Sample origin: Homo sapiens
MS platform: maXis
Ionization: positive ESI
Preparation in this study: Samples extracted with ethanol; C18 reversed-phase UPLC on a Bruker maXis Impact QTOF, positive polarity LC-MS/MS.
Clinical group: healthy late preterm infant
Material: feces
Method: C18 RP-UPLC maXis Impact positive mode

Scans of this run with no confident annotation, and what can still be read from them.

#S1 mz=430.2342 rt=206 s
strong (>30%): 216.118 [C8H19NNaO4+] 319.100 159.063 263.075 245.064
medium (5-30%): 301.090 123.114 217.123 240.078 115.037 [C3H8NaO3+] 227.054 430.234 [precursor] 102.090 [C5H12NO+] 167.066 116.068 242.131 [C14H16N3O+] 181.044 99.041 [C3H8NaO2+]
What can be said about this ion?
C21H33N3NaO5+; most likely C21H33N3O5 as [M+Na]+. No structure assigned. Another ion of the same compound would help confirm this. (p = 0.70)

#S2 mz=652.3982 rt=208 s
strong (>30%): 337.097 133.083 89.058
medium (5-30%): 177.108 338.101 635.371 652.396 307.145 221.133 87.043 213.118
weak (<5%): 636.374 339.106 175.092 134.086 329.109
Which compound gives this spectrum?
Mass differences fit NH3 to 635.371. Small ions: 89.058 C4H9O2+, 87.043 C4H7O2+.

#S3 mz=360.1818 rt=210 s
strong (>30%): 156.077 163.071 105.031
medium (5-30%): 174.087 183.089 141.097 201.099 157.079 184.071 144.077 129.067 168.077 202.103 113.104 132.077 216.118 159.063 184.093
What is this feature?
Ion formula probably C20H26NO5+. This scan alone may not settle the call. (p = 0.79).
Possible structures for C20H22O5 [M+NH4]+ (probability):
Di(propylene glycol) dibenzoate, CC(COCC(C)OC(=O)c1ccccc1)OC(=O)c1ccccc1: 10%
none of these: 90%

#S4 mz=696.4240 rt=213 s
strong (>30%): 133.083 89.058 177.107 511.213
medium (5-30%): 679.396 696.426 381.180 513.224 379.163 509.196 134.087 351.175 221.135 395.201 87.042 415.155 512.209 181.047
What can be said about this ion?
Mass differences fit NH3 to 679.396. Small ions: 89.058 C4H9O2+, 87.042 C4H7O2+.

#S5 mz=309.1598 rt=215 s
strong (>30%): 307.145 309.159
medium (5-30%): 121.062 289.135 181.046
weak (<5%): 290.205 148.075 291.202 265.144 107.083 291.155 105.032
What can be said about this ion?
Ion formula probably C15H24NaO5+. The selected precursor is its M+2 isotope peak.

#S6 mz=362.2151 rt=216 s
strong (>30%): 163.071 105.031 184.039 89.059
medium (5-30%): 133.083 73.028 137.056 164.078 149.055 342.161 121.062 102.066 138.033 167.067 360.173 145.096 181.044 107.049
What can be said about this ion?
Small ions: 89.059 C4H9O2+, 73.028 C3H5O2+.

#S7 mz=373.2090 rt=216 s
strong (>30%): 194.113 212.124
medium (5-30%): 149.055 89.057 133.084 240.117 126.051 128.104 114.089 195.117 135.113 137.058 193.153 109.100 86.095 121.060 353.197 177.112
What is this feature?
Small ions: 86.095 C5H12N+.

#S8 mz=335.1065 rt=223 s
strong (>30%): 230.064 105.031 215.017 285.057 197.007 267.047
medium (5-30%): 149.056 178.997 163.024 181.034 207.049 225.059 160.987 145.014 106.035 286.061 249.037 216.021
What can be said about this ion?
Reads as metal adduct ion. (p = 0.52)

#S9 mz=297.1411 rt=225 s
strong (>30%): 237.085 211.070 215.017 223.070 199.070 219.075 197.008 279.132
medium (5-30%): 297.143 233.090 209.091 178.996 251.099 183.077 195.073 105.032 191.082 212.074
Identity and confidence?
Mass differences fit H2O to 279.132, C2H6O to 251.099.

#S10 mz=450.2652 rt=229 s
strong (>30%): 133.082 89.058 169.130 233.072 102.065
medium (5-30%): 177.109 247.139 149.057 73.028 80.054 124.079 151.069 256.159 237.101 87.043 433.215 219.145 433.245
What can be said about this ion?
Small ions: 89.058 C4H9O2+, 87.043 C4H7O2+, 73.028 C3H5O2+.

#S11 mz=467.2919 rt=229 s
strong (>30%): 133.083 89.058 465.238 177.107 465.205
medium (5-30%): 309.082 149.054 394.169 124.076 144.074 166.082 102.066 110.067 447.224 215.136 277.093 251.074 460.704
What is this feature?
Small ions: 89.058 C4H9O2+.

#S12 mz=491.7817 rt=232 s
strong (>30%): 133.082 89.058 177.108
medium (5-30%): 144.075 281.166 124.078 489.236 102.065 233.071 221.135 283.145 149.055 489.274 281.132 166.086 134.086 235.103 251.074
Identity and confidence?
Small ions: 144.075 C5H10N3O2+, 89.058 C4H9O2+.

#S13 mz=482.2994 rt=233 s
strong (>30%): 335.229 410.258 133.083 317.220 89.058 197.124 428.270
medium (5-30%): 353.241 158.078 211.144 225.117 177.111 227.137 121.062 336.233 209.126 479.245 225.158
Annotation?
Mass differences fit 3 H2O to 428.270. Small ions: 89.058 C4H9O2+.

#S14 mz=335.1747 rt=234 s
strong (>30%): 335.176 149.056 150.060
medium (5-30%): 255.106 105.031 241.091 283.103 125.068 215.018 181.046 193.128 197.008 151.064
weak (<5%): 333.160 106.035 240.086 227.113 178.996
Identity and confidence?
Tentative formulas, best first: C13H27N4O4S+, score 0.14.

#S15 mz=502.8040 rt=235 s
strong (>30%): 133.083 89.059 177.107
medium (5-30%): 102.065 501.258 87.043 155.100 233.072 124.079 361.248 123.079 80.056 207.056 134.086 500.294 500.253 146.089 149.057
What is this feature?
Small ions: 89.059 C4H9O2+, 87.043 C4H7O2+.

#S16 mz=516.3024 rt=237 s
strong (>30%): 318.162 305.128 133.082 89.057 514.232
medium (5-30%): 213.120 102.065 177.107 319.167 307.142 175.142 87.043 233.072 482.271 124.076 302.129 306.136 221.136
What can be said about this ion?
Ion formula probably C26H46NO7S+. This scan alone may not settle the call. Some main peaks are unassigned, so the spectrum may be mixed.

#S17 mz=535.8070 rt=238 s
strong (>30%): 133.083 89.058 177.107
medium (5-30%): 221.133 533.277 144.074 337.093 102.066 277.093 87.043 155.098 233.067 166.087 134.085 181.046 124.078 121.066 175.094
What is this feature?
Small ions: 89.058 C4H9O2+, 87.043 C4H7O2+.

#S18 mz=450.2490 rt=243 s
strong (>30%): 178.082 136.072 128.104
medium (5-30%): 291.162 [C17H23O4+] 179.085 121.061 149.055 160.072
weak (<5%): 245.162 86.095 292.168 137.076 287.190
Best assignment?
Ion formula probably C24H36NO7+. Another ion of the same compound would help confirm this. (p = 0.85)

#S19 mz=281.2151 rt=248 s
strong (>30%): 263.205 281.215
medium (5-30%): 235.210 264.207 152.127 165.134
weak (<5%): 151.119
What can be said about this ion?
Mass differences fit H2O to 263.205, CH2O2 to 235.210.

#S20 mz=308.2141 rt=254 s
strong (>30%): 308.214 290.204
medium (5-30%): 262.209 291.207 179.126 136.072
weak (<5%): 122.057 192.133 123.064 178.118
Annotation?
Mass differences fit H2O to 290.204, CH2O2 to 262.209.

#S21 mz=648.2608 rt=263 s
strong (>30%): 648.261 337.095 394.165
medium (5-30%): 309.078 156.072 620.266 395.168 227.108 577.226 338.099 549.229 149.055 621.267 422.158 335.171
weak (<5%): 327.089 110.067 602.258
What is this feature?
Mass differences fit CO to 620.266.

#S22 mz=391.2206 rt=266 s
strong (>30%): 125.092 [C6H14NaO+] 373.212 [C19H30N2NaO4+] 245.131 83.084 [C6H11+] 157.081 227.121 189.105 217.137 97.099 213.106 175.092 111.077 [C5H12NaO+] 389.184 231.114 171.096 129.088
medium (5-30%): 203.124 107.084
What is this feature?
Ion formula probably C19H32N2NaO5+. Another ion of the same compound would help confirm this. (p = 0.58)

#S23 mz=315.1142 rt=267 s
strong (>30%): 149.055 [C7H10NaO2+] 105.030 [C5H6NaO+]
medium (5-30%): 150.059
Annotation?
Ion formula probably C18H16N2NaO2+. Another ion of the same compound would help confirm this. (p = 0.64)

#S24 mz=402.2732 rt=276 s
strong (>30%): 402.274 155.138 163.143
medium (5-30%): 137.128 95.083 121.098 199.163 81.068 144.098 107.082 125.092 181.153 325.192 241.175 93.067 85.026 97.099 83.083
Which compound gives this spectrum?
Unknown.

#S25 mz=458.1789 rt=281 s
strong (>30%): 309.078 327.087 [C18H15O6+] 440.168 [C24H26NO7+] 291.067
medium (5-30%): 299.093 [C17H15O5+] 310.080 281.081 [C17H13O4+] 255.070 227.075 [C7H15O8+] 401.294 458.178 [precursor] 263.073 394.168 [C23H24NO5+] 412.176 [C23H26NO6+] 328.093 251.073 441.171 387.193
What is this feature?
Ion formula probably C24H28NO8+. (p = 0.70).
Possible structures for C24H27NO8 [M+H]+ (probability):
medermycin, CC1OC2CC(=O)OC2C2=C1C(=O)c1c(ccc(C3CC(N(C)C)C(O)C(C)O3)c1O)C2=O: 20%
none of these: 80%
